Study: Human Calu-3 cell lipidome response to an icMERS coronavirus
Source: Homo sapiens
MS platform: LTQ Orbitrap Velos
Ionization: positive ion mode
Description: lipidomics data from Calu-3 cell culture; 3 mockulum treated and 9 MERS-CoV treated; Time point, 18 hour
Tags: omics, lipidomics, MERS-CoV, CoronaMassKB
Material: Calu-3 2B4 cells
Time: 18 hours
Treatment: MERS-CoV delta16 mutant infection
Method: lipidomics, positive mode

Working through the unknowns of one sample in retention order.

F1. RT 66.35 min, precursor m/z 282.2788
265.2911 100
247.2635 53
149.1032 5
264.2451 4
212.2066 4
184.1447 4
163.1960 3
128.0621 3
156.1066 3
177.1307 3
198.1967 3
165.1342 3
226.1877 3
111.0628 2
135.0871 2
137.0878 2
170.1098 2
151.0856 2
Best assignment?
Tentative composition C18H36NO+. Some main peaks are unassigned, so the spectrum may be mixed.

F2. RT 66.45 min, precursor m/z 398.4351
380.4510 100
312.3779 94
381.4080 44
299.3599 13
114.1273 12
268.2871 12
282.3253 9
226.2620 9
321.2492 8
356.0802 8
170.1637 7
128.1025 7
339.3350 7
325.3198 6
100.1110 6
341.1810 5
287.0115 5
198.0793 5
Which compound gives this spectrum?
Tentative composition C26H56NO+.

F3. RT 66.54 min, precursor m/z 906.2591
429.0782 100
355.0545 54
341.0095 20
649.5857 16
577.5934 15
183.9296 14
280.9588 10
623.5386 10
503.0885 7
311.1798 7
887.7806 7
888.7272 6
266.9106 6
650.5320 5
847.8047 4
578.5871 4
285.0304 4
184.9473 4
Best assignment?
Reads as siloxane background ion. A better scan would help confirm this. (p = 0.93)

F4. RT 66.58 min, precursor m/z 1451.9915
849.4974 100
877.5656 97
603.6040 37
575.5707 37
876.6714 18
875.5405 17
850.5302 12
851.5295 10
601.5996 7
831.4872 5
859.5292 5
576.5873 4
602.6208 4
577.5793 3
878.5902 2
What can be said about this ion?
Tentative composition C79H146NaO17P2+. A better scan would help confirm this. Some main peaks are unassigned, so the spectrum may be mixed.

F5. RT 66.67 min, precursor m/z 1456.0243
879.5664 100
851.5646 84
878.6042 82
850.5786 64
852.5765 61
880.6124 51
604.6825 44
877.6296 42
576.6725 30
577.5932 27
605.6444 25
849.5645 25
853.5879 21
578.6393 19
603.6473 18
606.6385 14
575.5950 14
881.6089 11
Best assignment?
Tentative composition C81H149O17P2+. This ion alone may not settle the call. Some main peaks are unassigned, so the spectrum may be mixed.

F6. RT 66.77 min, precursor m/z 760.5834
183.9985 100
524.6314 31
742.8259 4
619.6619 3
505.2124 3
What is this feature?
Tentative composition C42H83NO8P+. A better scan would help confirm this.

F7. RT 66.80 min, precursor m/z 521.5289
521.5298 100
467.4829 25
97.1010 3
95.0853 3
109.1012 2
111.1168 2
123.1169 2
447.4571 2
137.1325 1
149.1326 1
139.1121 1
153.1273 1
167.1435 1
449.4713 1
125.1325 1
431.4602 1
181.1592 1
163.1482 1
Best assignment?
Reads as inorganic or metal-containing ion. A better scan would help confirm this. (p = 0.78)

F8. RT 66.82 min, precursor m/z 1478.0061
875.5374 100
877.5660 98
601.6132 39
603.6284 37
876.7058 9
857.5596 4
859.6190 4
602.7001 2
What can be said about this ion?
Tentative composition C81H148NaO17P2+. A better scan would help confirm this. Some main peaks are unassigned, so the spectrum may be mixed.

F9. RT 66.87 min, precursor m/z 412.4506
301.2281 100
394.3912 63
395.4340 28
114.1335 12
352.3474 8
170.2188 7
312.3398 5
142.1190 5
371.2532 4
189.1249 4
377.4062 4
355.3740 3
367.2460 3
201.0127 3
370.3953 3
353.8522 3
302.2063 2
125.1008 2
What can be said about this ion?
Tentative composition C27H58NO+. A better scan would help confirm this. Some main peaks are unassigned, so the spectrum may be mixed.

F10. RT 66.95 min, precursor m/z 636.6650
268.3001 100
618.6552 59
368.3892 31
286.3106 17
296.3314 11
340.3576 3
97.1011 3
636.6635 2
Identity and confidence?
Tentatively N-[(2S,3R)-3-hydroxyoctadecan-2-yl]tetracosanamide, CCCCCCCCCCCCCCCCCCCCCCCC(=O)NC(C)C(O)CCCCCCCCCCCCCCC or a related isomer (C42H85NO2, [M+H]+). (p = 0.53).
Chance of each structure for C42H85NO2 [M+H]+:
- N-[(2S,3R)-3-hydroxyoctadecan-2-yl]tetracosanamide, CCCCCCCCCCCCCCCCCCCCCCCC(=O)NC(C)C(O)CCCCCCCCCCCCCCC, p=0.53
- N-(1-hydroxyoctadecan-2-yl)tetracosanamide, CCCCCCCCCCCCCCCCCCCCCCCC(=O)NC(CO)CCCCCCCCCCCCCCCC, p=0.05
- not listed, p=0.42
Peaks:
- 268.3001: C18H38N+
- 286.3106: C18H40NO+
- 296.3314: C20H42N+
- 368.3892: C24H50NO+
- 618.6552: C42H84NO+ (H2O lost)
- 636.6635: precursor

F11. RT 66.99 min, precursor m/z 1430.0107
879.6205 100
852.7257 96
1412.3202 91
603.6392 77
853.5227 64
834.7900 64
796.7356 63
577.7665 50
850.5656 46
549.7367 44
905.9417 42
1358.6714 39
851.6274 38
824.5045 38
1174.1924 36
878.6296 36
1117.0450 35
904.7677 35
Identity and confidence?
Tentative composition C79H147O17P2+. This ion alone may not settle the call. Some main peaks are unassigned, so the spectrum may be mixed.

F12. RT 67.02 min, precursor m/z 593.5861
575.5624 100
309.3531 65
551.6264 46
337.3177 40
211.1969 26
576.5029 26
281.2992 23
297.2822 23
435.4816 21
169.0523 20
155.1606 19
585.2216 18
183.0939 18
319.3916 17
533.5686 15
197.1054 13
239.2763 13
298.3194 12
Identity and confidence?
Tentative composition C39H77O3+. A better scan would help confirm this.

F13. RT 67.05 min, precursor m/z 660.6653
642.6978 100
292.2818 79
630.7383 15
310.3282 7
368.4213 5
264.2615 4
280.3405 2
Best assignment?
Tentative composition C44H86NO2+. A better scan would help confirm this. Some main peaks are unassigned, so the spectrum may be mixed.

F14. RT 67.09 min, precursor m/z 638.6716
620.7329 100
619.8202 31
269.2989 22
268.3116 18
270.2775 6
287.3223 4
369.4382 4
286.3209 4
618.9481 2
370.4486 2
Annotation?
Tentative composition C42H86NO2+. The selected precursor is its M+2 isotope peak.

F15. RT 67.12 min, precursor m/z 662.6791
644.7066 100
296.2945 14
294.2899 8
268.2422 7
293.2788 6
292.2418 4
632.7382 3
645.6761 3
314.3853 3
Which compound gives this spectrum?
The ion is C44H88NO2+. A better scan would help confirm this. Some main peaks are unassigned, so the spectrum may be mixed.

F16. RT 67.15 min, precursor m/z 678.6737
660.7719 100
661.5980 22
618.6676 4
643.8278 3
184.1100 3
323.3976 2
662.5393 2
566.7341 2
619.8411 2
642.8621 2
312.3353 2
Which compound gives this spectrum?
Reads as inorganic or metal-containing ion. (p = 0.65)

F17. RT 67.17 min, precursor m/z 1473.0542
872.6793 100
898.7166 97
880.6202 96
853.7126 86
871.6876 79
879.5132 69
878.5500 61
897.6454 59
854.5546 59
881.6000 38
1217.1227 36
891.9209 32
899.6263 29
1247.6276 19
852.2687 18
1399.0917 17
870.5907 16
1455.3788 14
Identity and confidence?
Tentative composition C81H152NO17P2+. A better scan would help confirm this. Some main peaks are unassigned, so the spectrum may be mixed.

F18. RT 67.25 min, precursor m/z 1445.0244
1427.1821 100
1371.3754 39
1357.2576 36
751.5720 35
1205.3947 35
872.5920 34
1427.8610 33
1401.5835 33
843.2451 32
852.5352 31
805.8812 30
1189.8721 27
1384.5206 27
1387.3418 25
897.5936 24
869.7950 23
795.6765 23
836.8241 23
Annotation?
Tentative composition C77H149NNaO17P2+. This ion alone may not settle the call. Some main peaks are unassigned, so the spectrum may be mixed.

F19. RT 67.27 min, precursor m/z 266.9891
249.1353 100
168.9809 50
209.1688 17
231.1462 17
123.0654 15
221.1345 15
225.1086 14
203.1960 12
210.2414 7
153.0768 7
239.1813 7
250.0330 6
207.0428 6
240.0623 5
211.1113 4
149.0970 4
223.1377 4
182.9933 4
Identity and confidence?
Reads as inorganic or metal-containing ion. A better scan would help confirm this. (p = 0.78)

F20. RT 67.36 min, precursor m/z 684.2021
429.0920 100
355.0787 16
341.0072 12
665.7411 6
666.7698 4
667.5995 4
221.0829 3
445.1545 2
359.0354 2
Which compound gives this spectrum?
Reads as siloxane background ion. A better scan would help confirm this. (p = 0.93)

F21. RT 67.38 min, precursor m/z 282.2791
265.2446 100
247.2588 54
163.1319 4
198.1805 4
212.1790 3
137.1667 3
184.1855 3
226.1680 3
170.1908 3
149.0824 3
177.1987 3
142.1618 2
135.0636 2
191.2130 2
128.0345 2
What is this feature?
Tentative composition C18H36NO+. Some main peaks are unassigned, so the spectrum may be mixed.

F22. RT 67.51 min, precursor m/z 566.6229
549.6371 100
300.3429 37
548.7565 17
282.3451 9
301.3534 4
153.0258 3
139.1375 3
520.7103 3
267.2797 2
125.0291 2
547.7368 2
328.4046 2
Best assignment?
Tentative composition C38H80NO+. A better scan would help confirm this. Some main peaks are unassigned, so the spectrum may be mixed.

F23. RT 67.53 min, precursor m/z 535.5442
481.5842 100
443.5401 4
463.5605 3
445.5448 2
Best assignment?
Reads as inorganic or metal-containing ion. A better scan would help confirm this. (p = 0.78)

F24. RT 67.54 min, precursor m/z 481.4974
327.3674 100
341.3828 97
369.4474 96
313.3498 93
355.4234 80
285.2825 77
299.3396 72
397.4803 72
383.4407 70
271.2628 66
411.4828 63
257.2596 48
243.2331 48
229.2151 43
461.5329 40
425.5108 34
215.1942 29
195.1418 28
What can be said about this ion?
Tentative composition C32H65O2+. A better scan would help confirm this. Some main peaks are unassigned, so the spectrum may be mixed.

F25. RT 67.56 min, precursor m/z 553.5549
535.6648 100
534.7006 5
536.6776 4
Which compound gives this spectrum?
Tentative composition C36H73O3+. This ion alone may not settle the call.
